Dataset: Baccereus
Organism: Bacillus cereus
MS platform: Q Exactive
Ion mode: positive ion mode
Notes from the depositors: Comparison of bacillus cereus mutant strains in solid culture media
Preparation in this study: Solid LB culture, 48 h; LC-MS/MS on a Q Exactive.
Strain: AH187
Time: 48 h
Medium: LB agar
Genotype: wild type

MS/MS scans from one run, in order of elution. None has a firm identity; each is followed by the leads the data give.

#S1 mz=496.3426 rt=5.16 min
81.0700:8[C6H9+] 83.0858:4 85.1013:3 86.0967:16[C5H12N+] 95.0856:12[C7H11+] 97.1013:8[C7H13+] 104.1071:68[C5H14NO+] 109.1011:9[C8H13+] 111.1170:8[C8H15+] 123.1173:2 124.9997:4[C2H6O4P+] 129.1022:2 137.1324:3 151.1479:3 184.0735:100[C5H15NO4P+] 202.9692:2 222.7639:2 243.2311:2 299.2578:61[C18H35O3+] 299.7864:2 317.2689:4 351.8338:2 385.2928:18 474.1336:2 478.3306:9[C24H49NO6P+ (loss of H2O)] 496.3409:19[precursor]
Result: Ion formula C24H51NO7P+; adduct and structure open. Class: Glycerophospholipids. A better scan would help confirm this. (p = 0.98)

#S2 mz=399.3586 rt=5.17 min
84.0810:100[C5H10N+] 95.0856:2 109.1019:2 129.1022:49[C6H13N2O+] 130.0863:35[C6H12NO2+] 131.0481:1 145.8548:2 147.1129:21[C6H15N2O2+] 296.2942:15[C19H38NO+] 310.3097:11[C20H40NO+ (loss of C3H7NO2)] 311.3134:60 328.3429:2 336.3252:3 382.3871:20 397.2964:2 399.3585:49[precursor]
Result: Tentatively Lys-C17:0, CCCCCCCCCCCCCCCCC(=O)NC(CCCCN)C(=O)O or a related isomer (C23H46N2O3, [M+H]+). The candidate was generated in silico. Class: Carboxylic acids and derivatives. (p = 0.77).
Ranked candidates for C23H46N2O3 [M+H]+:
Lys-C17:0, CCCCCCCCCCCCCCCCC(=O)NC(CCCCN)C(=O)O (in silico) 0.77
other 0.23

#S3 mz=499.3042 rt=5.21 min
81.0702:8[C6H9+] 83.0858:6[C6H11+] 85.1014:5[C6H13+] 95.0856:12[C7H11+] 97.1013:5[C7H13+] 98.9842:7[H4O4P+] 109.1012:5[C8H13+] 123.1170:3 137.1324:1 155.0105:12[C3H8O5P+] 173.0210:2 189.0912:2 271.2623:2 327.2895:100[C20H39O3+] 463.2808:4
Result: A weak lead: LPG 17:0, C23H47O9P, [M+H]+. (p = 0.93)

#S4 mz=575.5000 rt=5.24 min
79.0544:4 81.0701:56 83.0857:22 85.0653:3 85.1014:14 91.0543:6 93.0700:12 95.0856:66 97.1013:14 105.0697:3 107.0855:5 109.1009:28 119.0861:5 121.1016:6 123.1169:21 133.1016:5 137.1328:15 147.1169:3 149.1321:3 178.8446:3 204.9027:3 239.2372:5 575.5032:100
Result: Low-mass fragments fit 147.1169 C11H15+, 137.1328 C10H17+, 133.1016 C10H13+, 123.1169 C9H15+, 121.1016 C9H13+, 119.0861 C9H11+, 109.1009 C8H13+, 107.0855 C8H11+, 97.1013 C7H13+, 95.0856 C7H11+, 93.0700 C7H9+, 91.0543 C7H7+, 85.1014 C6H13+, 85.0653 C5H9O+, 83.0857 C6H11+, 81.0701 C6H9+, 79.0544 C6H7+. No confident formula. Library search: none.

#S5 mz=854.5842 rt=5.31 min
81.0699:7[C6H9+] 83.0859:6[C6H11+] 85.1014:21[C6H13+] 87.0441:34[C4H7O2+] 89.0598:100[C4H9O2+] 93.0702:8[C7H9+] 95.0855:10[C7H11+] 121.0651:11[C8H9O+] 131.0704:6[C6H11O3+] 133.0859:68[C6H13O3+] 147.0809:6[C10H11O+] 177.1124:9[C8H17O4+] 184.0724:9 247.2064:28[C17H27O+] 291.2317:12[C19H31O2+] 330.0929:5 331.9610:5 342.3456:5 406.7634:6 577.5143:47 713.7101:6
Result: Tentatively CCCCCCCCCc1ccc(OCCOCCOCCOCCOCCOCCOCCOCCOCCOCCOCCOCCOCCOCCO)cc1 (C43H80O15, [M+NH4]+). (p = 0.50).
Ranked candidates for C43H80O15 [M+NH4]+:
CCCCCCCCCc1ccc(OCCOCCOCCOCCOCCOCCOCCOCCOCCOCCOCCOCCOCCOCCO)cc1 0.50
CCCCCCC(C)(C)c1ccc(OCCOCCOCCOCCOCCOCCOCCOCCOCCOCCOCCOCCOCCOCCO)cc1 0.05
other 0.45

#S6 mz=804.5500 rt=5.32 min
81.0701:5[C6H9+] 83.0860:2 86.0366:2 86.0966:43[C5H12N+] 93.0701:4[C7H9+] 95.0856:10[C7H11+] 107.0860:4 109.1010:3 121.1013:9[C9H13+] 130.0984:2 145.1020:2 146.9819:100[C2H5NaO4P+] 152.8327:3 152.9258:3 246.1830:2 436.3517:2 598.1124:3 599.5025:4 621.4875:56 745.4772:30[C41H71NaO8P+ (loss of C3H9N)] 804.5542:22[precursor]
Result: A weak lead: PC 36:4, C44H80NO8P, [M+Na]+. (p = 0.58)

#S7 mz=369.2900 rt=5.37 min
111.8669:1 119.0854:7[C9H11+] 130.0652:7[C9H8N+] 142.0656:1[C10H8N+] 159.0920:11[C10H11N2+] 248.9036:1 324.3269:11 369.2904:100[precursor]
Result: Tentative composition C24H37N2O+. (p = 0.53)

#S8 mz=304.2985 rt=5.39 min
80.0498:1 91.0543:54[C7H7+] 91.8722:1 136.1116:1 212.2375:27[C14H30N+ (loss of C7H8)] 226.7475:1 257.1097:1 304.2996:100[precursor]
Result: C21H38N+; most likely C21H38N as [M]+. No structure assigned. Class: Benzene and substituted derivatives. (p = 0.86).
Ranked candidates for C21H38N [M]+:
Benzododecinium, CCCCCCCCCCCC[N+](C)(C)Cc1ccccc1 0.30
benzyl-dodecan-2-yl-dimethylazanium, CCCCCCCCCCC(C)[N+](C)(C)Cc1ccccc1 0.05
other 0.65

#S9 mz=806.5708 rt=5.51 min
79.0547:3 81.0702:9[C6H9+] 83.0858:2 86.0966:43[C5H12N+] 93.0701:3 95.0857:9[C7H11+] 97.1013:3 107.0857:3 109.1012:4 119.0853:2 121.1010:4 146.9820:100[C2H5NaO4P+] 184.0735:14 400.7375:2 405.7470:3 463.2275:2 601.5203:18[C39H69O4+] 622.9955:2 623.3992:2 623.5013:67 747.4937:41[C41H73NaO8P+ (loss of C3H9N)] 806.5651:23[precursor]
Result: C44H82NNaO8P+; most likely C44H82NO8P as [M+Na]+. No structure assigned. Class: Glycerophospholipids. (p = 0.82)

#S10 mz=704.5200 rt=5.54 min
79.0543:5[C6H7+] 81.0702:23[C6H9+] 83.0858:7[C6H11+] 85.1014:8[C6H13+] 91.0547:2 93.0700:5[C7H9+] 95.0857:22[C7H11+] 97.1013:4[C7H13+] 105.0701:1 107.0857:3 109.1014:12[C8H13+] 111.1172:2 113.0001:2 121.1014:4[C9H13+] 123.1171:6[C9H15+] 133.1013:2 135.1167:3 137.1329:3 147.1173:2 169.0266:9[C4H10O5P+] 175.1486:1 239.2374:2 263.2374:4[C18H31O+] 313.2741:2 337.2740:1 563.5052:6[C36H67O4+] 575.5040:100[C37H67O4+]
Result: Tentatively CCCCCC=CCC=CCCCCCCCC(=O)OC(COC(=O)CCCCCCCCCCCCCCC)COP(=O)(O)OC or a related isomer (C38H71O8P, [M+NH4]+). Class: Glycerophospholipids. (p = 0.55).
Ranked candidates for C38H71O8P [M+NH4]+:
CCCCCC=CCC=CCCCCCCCC(=O)OC(COC(=O)CCCCCCCCCCCCCCC)COP(=O)(O)OC 0.55
CCCCCC=CCC=CCCCCCCCC(=O)OCC(COP(=O)(O)OC)OC(=O)CCCCCCCCCCCCCCC (in silico) 0.04
CCCCCC=CCCCCCCCC(=O)OCC(COP(=O)(O)OC)OC(=O)CCCCCCCC=CCCCCCCCCC 0.03
other 0.38

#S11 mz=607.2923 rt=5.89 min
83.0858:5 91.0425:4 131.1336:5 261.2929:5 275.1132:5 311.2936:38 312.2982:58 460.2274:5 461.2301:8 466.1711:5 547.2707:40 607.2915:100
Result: Neutral losses: C2H4O2 to 547.2707. Low-mass fragments fit 83.0858 C6H11+. No confident formula. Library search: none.

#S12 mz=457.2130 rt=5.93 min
142.0656:1 146.0603:2 170.0713:3 174.0549:2 191.0816:2 196.0868:8[C12H10N3+] 210.1027:2 219.0914:3 245.0945:2 246.1027:100[C16H12N3+] 247.1107:11[C16H13N3+•] 337.1463:3 352.1684:2 440.1865:4 441.1903:2 442.1860:16 457.2131:25[precursor]
Result: Tentatively Sudan Black B, CC1(C)Nc2cccc3c(N=Nc4ccc(N=Nc5ccccc5)c5ccccc45)ccc(c23)N1 (C29H24N6, [M+H]+). (p = 0.68).
Ranked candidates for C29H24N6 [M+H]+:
Sudan Black B, CC1(C)Nc2cccc3c(N=Nc4ccc(N=Nc5ccccc5)c5ccccc45)ccc(c23)N1 0.68
CC1(C)Nc2cccc3ccc(N=Nc4ccc(N=Nc5ccccc5)c5ccccc45)c(c23)N1 0.08
other 0.24

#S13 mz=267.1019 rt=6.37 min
79.0546:1 98.9846:1 105.0335:2 133.0286:24[C8H5O2+] 147.0443:1 166.0780:2 178.0785:3 179.0860:6[C14H11+ (loss of C3H4O3)] 182.0735:1 183.0810:1 197.0967:5[C14H13O+ (loss of C3H2O2)] 207.0808:11[C15H11O+ (loss of C2H4O2)] 208.0883:3 210.0682:9 221.0963:1 225.0915:100[C15H13O2+ (loss of C2H2O)] 249.0914:3 267.1019:39[precursor]
Result: Ion formula C17H15O3+; adduct and structure open. A better scan would help confirm this. (p = 0.98)

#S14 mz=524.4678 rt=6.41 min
92.0707:14[C3H10NO2+] 256.2259:14 270.2430:100[C16H32NO2+] 288.2533:13[C16H34NO3+] 291.9915:2 324.1154:2 391.9524:2 506.4606:2
Result: C32H62NO4+; most likely C32H61NO4 as [M+H]+. No structure assigned. (p = 0.75)

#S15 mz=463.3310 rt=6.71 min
79.8775:2 88.8714:2 239.0807:19[C14H11N2O2+] 251.0815:100[C15H11N2O2+] 252.0863:3 341.1425:2 350.1992:35[C22H26N2O2+•] 351.2069:42[C22H27N2O2+] 363.2047:4 364.2108:29 463.3318:80[precursor]
Result: Tentatively 1,4-bis(octylamino)anthracene-9,10-dione, CCCCCCCCNc1ccc(NCCCCCCCC)c2c1C(=O)c1ccccc1C2=O or a related isomer (C30H42N2O2, [M+H]+). Class: Anthracenes. (p = 0.53).
Ranked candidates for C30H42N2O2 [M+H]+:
1,4-bis(octylamino)anthracene-9,10-dione, CCCCCCCCNc1ccc(NCCCCCCCC)c2c1C(=O)c1ccccc1C2=O 0.26
1,4-bis(2-ethylhexylamino)anthracene-9,10-dione, CCCCC(CC)CNc1ccc(NCC(CC)CCCC)c2c1C(=O)c1ccccc1C2=O 0.26
other 0.48
